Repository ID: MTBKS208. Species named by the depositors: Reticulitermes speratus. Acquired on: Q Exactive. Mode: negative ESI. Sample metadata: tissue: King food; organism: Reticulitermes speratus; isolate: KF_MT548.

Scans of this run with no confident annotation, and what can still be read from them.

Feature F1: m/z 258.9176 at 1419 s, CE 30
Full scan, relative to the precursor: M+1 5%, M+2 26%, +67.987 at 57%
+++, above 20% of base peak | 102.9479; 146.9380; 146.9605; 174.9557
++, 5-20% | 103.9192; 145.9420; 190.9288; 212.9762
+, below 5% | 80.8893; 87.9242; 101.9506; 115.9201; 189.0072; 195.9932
Likely inorganic or metal-containing ion. Estimated probability 0.80.

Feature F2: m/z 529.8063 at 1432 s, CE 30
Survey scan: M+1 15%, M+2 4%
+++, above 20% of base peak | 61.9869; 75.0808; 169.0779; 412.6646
Likely inorganic or metal-containing ion. A better scan would help confirm this. Estimated probability 0.78.

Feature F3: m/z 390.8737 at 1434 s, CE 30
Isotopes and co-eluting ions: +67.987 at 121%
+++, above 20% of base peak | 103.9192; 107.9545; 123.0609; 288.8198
Likely inorganic or metal-containing ion. Estimated probability 0.65.
